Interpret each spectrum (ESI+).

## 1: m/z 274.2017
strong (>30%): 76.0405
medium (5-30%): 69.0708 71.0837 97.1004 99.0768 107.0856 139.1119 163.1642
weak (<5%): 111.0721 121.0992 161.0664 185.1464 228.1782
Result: Ion formula C14H28NO4+; adduct and structure open. A better scan would help confirm this. Elutes at 1354 s.

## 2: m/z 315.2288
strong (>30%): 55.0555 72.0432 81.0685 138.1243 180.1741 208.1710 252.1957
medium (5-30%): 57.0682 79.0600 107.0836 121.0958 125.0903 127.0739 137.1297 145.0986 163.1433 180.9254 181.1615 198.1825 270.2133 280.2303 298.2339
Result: Ion formula probably C16H31N2O4+. A better scan would help confirm this. Elutes at 1213 s.
Fragment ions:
72.0432 C3H6NO+
81.0685 C6H9+
121.0958 C4H13N2O2+
127.0739 C7H11O2+
163.1433 C7H19N2O2+
180.1741 C12H22N+
252.1957 C15H26NO2+ (loss of CH5NO2)

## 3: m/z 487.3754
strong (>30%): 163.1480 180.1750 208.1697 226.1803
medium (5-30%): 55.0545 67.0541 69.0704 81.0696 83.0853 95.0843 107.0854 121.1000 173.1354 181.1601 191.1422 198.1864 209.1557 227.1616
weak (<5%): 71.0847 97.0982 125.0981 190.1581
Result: Ion formula probably C26H51N2O6+. Elutes at 1214 s.
Fragment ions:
55.0545 C4H7+
67.0541 C5H7+
69.0704 C5H9+
71.0847 C5H11+
81.0696 C6H9+
83.0853 C6H11+
95.0843 C7H11+
107.0854 C8H11+
121.1000 C9H13+
163.1480 C12H19+
180.1750 C12H22N+
191.1422 C13H19O+
208.1697 C13H22NO+
226.1803 C13H24NO2+
227.1616 C13H23O3+

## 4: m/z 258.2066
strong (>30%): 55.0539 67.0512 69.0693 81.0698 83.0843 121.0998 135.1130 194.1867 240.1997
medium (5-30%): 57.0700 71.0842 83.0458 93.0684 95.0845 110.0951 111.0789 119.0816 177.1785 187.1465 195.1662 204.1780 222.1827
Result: Ion formula probably C14H28NO3+. Elutes at 1341 s.

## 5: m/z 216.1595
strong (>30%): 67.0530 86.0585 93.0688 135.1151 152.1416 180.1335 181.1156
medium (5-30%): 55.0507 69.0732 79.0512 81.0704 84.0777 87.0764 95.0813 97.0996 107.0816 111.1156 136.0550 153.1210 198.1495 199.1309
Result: Likely formula C11H21NO3 ([M+H]+, ion C11H22NO3+). Elutes at 923 s.
Fragment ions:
67.0530 C5H7+
81.0704 C6H9+
86.0585 C4H8NO+
93.0688 C7H9+
97.0996 C7H13+
111.1156 C8H15+
135.1151 C10H15+ (loss of CH7NO3)
152.1416 C10H18N+ (loss of CH2O2 + H2O)
199.1309 C11H19O3+ (loss of NH3)

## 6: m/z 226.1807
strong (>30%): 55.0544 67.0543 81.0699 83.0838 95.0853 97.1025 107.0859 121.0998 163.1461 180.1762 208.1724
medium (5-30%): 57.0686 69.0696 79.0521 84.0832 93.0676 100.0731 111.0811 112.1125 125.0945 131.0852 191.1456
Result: Ion formula C13H24NO2+; adduct and structure open. Elutes at 1214 s.
Fragment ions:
55.0544 C4H7+
57.0686 C4H9+
67.0543 C5H7+
69.0696 C5H9+
81.0699 C6H9+
95.0853 C7H11+
107.0859 C8H11+
111.0811 C7H11O+
112.1125 C7H14N+
121.0998 C9H13+
125.0945 C8H13O+
131.0852 C10H11+ (loss of C3H13NO2)
163.1461 C12H19+ (loss of CH5NO2)

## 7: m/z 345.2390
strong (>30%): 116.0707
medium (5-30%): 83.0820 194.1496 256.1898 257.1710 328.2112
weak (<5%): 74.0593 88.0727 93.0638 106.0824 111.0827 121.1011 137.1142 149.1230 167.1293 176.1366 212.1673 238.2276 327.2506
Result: Likely formula C17H32N2O5 ([M+H]+, ion C17H33N2O5+). Class: Carboxylic acids and derivatives. A better scan would help confirm this. Elutes at 1059 s.
Fragment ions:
116.0707 C5H10NO2+
256.1898 C14H26NO3+ (loss of C3H7NO2)
328.2112 C17H30NO5+ (loss of NH3)

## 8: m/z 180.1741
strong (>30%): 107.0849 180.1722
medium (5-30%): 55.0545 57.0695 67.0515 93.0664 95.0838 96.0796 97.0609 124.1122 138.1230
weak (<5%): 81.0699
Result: Likely formula C12H21N ([M+H]+, ion C12H22N+). Elutes at 1199 s.
Fragment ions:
55.0545 C4H7+
57.0695 C4H9+
81.0699 C6H9+ (loss of C6H13N)
96.0796 C6H10N+ (loss of C6H12)
107.0849 C8H11+ (loss of C4H11N)
124.1122 C8H14N+ (loss of C4H8)
180.1722 C12H22N+ (precursor)

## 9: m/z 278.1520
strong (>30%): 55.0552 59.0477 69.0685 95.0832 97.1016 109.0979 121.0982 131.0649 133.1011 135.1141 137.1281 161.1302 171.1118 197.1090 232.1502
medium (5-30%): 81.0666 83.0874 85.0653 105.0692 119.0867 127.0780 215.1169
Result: By mass alone: 133.1011 C10H13+, 105.0692 C8H9+, 97.1016 C7H13+, 85.0653 C5H9O+, 69.0685 C5H9+, 59.0477 C3H7O+, 55.0552 C4H7+. Elutes at 1310 s.

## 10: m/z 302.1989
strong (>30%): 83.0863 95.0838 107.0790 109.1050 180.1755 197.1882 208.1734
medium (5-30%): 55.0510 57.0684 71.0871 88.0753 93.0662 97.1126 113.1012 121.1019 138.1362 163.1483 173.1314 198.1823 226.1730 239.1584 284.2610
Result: By mass alone: 163.1483 C12H19+, 88.0753 C4H10NO+, 83.0863 C6H11+, 57.0684 C4H9+. Elutes at 1289 s.

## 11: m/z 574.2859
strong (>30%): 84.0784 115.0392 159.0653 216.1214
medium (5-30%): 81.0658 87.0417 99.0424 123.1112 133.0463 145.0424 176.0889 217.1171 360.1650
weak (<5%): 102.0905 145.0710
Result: Ion formula probably C27H44NO12+. A better scan would help confirm this. Elutes at 1017 s.
Fragment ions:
99.0424 C5H7O2+
102.0905 C5H12NO+
115.0392 C5H7O3+
159.0653 C7H11O4+
216.1214 C10H18NO4+
360.1650 C16H26NO8+

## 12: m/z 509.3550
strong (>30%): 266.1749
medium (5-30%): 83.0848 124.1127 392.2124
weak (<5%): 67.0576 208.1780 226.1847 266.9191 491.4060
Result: Ion formula probably C26H50N2NaO6+. Another ion of the same compound would help confirm this. Elutes at 1196 s.
Fragment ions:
83.0848 C6H11+
266.1749 C15H24NO3+

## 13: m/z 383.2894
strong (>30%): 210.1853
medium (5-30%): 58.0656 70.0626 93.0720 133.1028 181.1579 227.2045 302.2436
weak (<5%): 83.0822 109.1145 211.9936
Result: Ion formula probably C21H39N2O4+. Elutes at 1224 s.
Possible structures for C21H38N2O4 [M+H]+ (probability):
CCCCC1CCC(C(=O)N(CCC(=O)OC)CCN2CCOCC2)CC1: 11%
bis(2,2,6,6-tetramethylpiperidin-4-yl) propanedioate, CC1(C)CC(OC(=O)CC(=O)OC2CC(C)(C)NC(C)(C)C2)CC(C)(C)N1: 4%
something else: 85%
Fragment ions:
58.0656 C3H8N+
181.1579 C12H21O+
210.1853 C13H24NO+

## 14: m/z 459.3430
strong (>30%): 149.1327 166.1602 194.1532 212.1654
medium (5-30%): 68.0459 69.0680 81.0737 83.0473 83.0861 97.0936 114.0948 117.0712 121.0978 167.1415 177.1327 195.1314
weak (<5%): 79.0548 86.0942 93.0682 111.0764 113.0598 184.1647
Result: Ion formula C24H47N2O6+; adduct and structure open. Another ion of the same compound would help confirm this. Elutes at 1072 s.

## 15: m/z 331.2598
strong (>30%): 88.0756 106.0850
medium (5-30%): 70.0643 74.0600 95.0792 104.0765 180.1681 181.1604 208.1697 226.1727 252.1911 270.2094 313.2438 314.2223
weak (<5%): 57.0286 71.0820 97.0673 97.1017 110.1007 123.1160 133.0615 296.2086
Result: Ion formula probably C17H35N2O4+. A better scan would help confirm this. Elutes at 1000 s.
Fragment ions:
70.0643 C4H8N+
74.0600 C3H8NO+
88.0756 C4H10NO+
106.0850 C4H12NO2+

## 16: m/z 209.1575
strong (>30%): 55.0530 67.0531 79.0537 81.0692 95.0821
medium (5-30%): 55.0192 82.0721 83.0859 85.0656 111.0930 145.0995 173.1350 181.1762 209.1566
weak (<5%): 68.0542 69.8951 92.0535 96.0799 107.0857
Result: Mass differences fit 2 H2O to 173.1350. Elutes at 1206 s.

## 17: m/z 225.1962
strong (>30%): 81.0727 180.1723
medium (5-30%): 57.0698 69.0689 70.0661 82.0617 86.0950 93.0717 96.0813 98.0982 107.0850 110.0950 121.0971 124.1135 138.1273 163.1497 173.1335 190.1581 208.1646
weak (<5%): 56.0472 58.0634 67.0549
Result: Likely formula C13H24N2O ([M+H]+, ion C13H25N2O+). Much of the strong signal is not assigned to this ion. Elutes at 1333 s.

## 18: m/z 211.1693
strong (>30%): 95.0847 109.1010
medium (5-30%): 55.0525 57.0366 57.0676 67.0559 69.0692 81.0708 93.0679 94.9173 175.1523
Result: Tentatively the lipid FA 13:1;O (C13H24O3, [M+H-H2O]+). A better scan would help confirm this. Elutes at 1332 s.
Fragment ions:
69.0692 C5H9+
95.0847 C7H11+
109.1010 C8H13+

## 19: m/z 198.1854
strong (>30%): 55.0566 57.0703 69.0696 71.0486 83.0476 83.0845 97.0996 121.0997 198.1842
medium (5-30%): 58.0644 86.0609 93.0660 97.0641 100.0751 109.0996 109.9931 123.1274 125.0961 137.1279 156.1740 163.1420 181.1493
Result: Ion formula C12H24NO+; adduct and structure open. Elutes at 1198 s.
Fragment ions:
57.0703 C4H9+
58.0644 C3H8N+
69.0696 C5H9+
71.0486 C4H7O+
83.0476 C5H7O+
83.0845 C6H11+
97.0641 C6H9O+
97.0996 C7H13+
100.0751 C5H10NO+ (loss of C7H14)
109.0996 C8H13+ (loss of C4H11NO)
121.0997 C9H13+ (loss of C3H11NO)
125.0961 C8H13O+ (loss of C4H11N)
156.1740 C10H22N+ (loss of C2H2O)
198.1842 C12H24NO+ (precursor)

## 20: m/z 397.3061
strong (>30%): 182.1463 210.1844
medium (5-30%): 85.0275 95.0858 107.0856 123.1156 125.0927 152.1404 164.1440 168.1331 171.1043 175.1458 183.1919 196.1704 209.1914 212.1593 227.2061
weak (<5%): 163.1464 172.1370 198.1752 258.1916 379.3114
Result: Ion formula probably C22H41N2O4+. Elutes at 1283 s.

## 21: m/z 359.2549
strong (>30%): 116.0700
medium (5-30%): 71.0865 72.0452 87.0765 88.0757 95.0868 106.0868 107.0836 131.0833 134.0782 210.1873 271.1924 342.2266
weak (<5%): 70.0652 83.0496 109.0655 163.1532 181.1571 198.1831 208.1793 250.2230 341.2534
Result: Ion formula probably C18H35N2O5+. A better scan would help confirm this. Elutes at 1196 s.
Fragment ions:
72.0452 C3H6NO+
88.0757 C4H10NO+
106.0868 C4H12NO2+
116.0700 C5H10NO2+
271.1924 C18H25NO+•
342.2266 C18H32NO5+ (loss of NH3)

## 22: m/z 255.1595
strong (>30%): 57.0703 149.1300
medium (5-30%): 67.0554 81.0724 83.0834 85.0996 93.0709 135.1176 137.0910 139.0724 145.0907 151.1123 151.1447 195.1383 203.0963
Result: Ion formula C14H23O4+; adduct and structure open. A better scan would help confirm this. Elutes at 1327 s.

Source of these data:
Organism: Vibrio cholerae
Acquired on: 6530A Q-TOF LC/MS
Preparation in this study: Cells washed with PBS, extracted with methanol:acetonitrile:ethyl acetate (1:1:1) by sonication, resuspended in water:acetonitrile 80:20. Nano-LC C18 with Q-TOF 6530 in positive mode, data-dependent MS2.
Sample: medium: Lysogeny Broth; strain: O1 El Tor A1552 smooth variant
Dataset: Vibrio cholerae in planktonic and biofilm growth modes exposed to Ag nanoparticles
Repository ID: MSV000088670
